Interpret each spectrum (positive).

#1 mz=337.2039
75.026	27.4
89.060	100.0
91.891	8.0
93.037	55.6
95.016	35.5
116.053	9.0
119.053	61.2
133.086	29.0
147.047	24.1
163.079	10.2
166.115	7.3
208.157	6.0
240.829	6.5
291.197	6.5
Low-mass fragments fit 133.086 C6H13O3+, 89.060 C4H9O2+. Tentative formulas, best first: C16H33O5S+ 0.10. Retention 5.6 min.

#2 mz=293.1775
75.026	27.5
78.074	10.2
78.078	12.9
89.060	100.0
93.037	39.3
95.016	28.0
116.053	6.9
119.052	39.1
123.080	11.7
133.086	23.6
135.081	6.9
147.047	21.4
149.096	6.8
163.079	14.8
Low-mass fragments fit 133.086 C6H13O3+, 89.060 C4H9O2+. Retention 5.6 min.

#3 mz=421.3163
66.069	5.2
78.075	13.1
227.201	100.0 [C14H27O2+]
312.297	17.0
Tentative composition C22H45O7+. Retention 5.6 min.
Structure candidates for C22H44O7 [M+H]+, most likely first: 24% CCCCCCCCCCCC(=O)OCCOCCOCCOCCOCCO | 76% not listed

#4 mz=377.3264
57.070	29.3 [C4H9+]
71.086	26.7 [C5H11+]
85.101	19.1 [C6H13+]
89.060	100.0
91.892	5.8
107.070	8.6 [C4H11O3+]
133.086	30.2
151.097	4.4 [C6H15O4+]
177.112	7.0
195.122	16.8 [C8H19O5+]
377.327	4.5 [precursor]
[M+H]+ of C21H44O5; a weak lead is 2-[2-[2-(2-tridecoxyethoxy)ethoxy]ethoxy]ethanol, CCCCCCCCCCCCCOCCOCCOCCOCCO or something close to it. Retention 6.3 min.
Structure candidates for C21H44O5 [M+H]+, most likely first: 58% 2-[2-[2-(2-tridecoxyethoxy)ethoxy]ethoxy]ethanol, CCCCCCCCCCCCCOCCOCCOCCOCCO | 42% not listed

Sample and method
Source: Homo sapiens
Mass spectrometer: Q Exactive
This injection: material: skin swab
Dataset: Pharm vs Control Skin study
